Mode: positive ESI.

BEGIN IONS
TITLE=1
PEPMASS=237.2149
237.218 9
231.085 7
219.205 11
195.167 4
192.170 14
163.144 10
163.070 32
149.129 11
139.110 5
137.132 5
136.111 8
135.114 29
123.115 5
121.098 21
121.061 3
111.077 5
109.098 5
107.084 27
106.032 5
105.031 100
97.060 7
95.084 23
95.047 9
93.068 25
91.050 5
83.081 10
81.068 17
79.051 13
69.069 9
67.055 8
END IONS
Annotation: Mass differences fit H2O to 219.205. Retention time: 387 s.

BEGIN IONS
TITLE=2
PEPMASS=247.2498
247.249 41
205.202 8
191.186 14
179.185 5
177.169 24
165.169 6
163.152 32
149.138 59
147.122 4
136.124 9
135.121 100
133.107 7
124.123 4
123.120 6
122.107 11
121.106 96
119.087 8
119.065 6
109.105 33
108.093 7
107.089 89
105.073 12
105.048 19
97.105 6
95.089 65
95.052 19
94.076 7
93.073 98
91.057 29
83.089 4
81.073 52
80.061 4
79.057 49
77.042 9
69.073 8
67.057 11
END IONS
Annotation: Mass differences fit C4H8 to 191.186. Retention time: 431 s.

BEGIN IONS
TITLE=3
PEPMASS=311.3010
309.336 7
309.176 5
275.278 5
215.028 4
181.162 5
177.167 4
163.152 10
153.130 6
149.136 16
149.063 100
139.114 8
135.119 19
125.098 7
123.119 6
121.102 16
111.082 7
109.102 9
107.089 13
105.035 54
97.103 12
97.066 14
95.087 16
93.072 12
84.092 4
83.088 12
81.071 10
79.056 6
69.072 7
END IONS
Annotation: Low-mass fragments fit 97.103 C7H13+, 95.087 C7H11+, 93.072 C7H9+, 81.071 C6H9+, 79.056 C6H7+, 69.072 C5H9+. Retention time: 468 s.

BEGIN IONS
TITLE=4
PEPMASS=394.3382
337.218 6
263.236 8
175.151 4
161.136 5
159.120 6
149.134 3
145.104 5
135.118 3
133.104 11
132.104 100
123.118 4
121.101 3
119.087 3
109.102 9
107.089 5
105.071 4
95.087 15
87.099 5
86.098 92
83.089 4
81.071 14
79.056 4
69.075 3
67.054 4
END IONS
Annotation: A weak lead: FA 18:2 amide of leucine, C24H43NO3, [M+H]+. Retention time: 489 s.
Peak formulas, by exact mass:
  79.056 C6H7+
  81.071 C6H9+
  86.098 C5H12N+
  95.087 C7H11+
  105.071 C8H9+
  109.102 C8H13+
  132.104 C6H14NO2+
  263.236 C18H31O+

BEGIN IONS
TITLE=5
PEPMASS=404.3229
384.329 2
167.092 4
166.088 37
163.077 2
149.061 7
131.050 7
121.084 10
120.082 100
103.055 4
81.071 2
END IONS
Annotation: Likely Phe-C16:0, CCCCCCCCCCCCCCCC(=O)NC(Cc1ccccc1)C(=O)O or a close isomer (C25H41NO3, [M+H]+). Retention time: 500 s.
Candidates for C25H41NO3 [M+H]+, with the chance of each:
  Phe-C16:0, CCCCCCCCCCCCCCCC(=O)NC(Cc1ccccc1)C(=O)O: 82%
  something else: 18%
Peak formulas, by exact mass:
  120.082 C8H10N+
  131.050 C9H7O+
  149.061 C9H9O2+
  166.088 C9H12NO2+

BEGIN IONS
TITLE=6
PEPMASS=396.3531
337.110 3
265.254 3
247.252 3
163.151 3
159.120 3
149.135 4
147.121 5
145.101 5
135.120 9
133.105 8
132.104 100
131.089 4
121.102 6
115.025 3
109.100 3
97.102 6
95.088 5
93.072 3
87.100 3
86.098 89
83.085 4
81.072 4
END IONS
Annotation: Ion C24H46NO3+, likely [M+H]+ of C24H45NO3; structure open. Retention time: 510 s.
Peak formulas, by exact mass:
  86.098 C5H12N+
  97.102 C7H13+
  121.102 C9H13+
  132.104 C6H14NO2+
  145.101 C11H13+

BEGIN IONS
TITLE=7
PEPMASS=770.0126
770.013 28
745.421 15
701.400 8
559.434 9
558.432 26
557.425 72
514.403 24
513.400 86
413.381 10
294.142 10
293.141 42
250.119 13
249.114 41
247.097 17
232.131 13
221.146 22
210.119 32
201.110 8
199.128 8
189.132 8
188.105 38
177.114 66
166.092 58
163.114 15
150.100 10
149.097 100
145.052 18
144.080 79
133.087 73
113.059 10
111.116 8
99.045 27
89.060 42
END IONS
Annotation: Low-mass fragments fit 111.116 C8H15+, 89.060 C4H9O2+. Possible markers: 89.060 (polyethylene glycol unit). Retention time: 597 s.

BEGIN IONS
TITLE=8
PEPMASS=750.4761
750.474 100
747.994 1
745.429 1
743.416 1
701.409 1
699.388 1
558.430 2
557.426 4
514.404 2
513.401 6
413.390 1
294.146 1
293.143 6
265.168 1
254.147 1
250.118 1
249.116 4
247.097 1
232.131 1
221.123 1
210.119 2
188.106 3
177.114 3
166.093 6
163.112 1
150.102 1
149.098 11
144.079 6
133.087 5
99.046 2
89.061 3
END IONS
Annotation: Low-mass fragments fit 89.061 C4H9O2+. Possible markers: 89.061 (polyethylene glycol unit). Formula candidates: C41H69NO9P+ (93% of fragment height). Retention time: 597 s.

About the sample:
Source: Homo sapiens
Instrument: maXis
Preparation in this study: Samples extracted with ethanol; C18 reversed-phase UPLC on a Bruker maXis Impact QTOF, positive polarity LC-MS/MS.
Material: feces
Clinical group: healthy late preterm infant
Method: C18 RP-UPLC maXis Impact positive mode
